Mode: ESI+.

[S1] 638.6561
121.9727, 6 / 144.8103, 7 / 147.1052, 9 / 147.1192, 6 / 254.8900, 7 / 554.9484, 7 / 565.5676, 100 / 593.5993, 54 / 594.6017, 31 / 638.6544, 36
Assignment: Likely inorganic or metal-containing ion. Observed at 15.6 min.

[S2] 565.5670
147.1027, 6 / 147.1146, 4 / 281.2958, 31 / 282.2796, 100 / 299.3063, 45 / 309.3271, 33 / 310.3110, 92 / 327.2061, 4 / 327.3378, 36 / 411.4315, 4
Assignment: [M+H]+ of C36H72N2O2; probably N-[2-(hexadecanoylamino)ethyl]octadecanamide, CCCCCCCCCCCCCCCCCC(=O)NCCNC(=O)CCCCCCCCCCCCCCC or a near isomer. Observed at 15.6 min.

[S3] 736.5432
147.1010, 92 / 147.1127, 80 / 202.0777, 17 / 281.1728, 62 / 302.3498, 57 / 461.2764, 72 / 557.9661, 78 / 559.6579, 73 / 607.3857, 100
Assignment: Small ions: 147.1127 C6H15N2O2+, 147.1010 C7H15O3+. Observed at 15.6 min.

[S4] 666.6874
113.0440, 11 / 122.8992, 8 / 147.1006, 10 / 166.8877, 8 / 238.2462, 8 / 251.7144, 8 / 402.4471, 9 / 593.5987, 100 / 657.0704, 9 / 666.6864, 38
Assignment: Likely inorganic or metal-containing ion. Observed at 15.6 min.

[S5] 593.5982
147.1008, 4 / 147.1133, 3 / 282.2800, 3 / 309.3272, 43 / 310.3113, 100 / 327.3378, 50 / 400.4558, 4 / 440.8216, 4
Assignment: The ion is C38H77N2O2+. Observed at 15.6 min.

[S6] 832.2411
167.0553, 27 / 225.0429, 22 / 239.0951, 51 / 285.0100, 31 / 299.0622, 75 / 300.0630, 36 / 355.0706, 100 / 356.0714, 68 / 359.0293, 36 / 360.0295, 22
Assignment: Likely siloxane background ion. Observed at 15.6 min.

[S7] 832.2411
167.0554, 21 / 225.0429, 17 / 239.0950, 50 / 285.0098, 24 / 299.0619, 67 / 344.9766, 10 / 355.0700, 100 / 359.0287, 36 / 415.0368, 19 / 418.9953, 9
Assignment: Likely siloxane background ion. Observed at 15.6 min.

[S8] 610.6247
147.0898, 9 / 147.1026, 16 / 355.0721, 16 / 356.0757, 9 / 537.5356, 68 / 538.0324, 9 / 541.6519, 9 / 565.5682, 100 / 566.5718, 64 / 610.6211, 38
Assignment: Likely inorganic or metal-containing ion. Observed at 15.6 min.

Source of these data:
Acquired on: Orbitrap ID-X
Method: reverse phase, positive mode, MS/MS without DDA, Orbitrap ID-X
Run type: pooled QC
Data set: Komagataella phaffii lipids RP IDX
Keywords: yeast, RP, lipids
MassIVE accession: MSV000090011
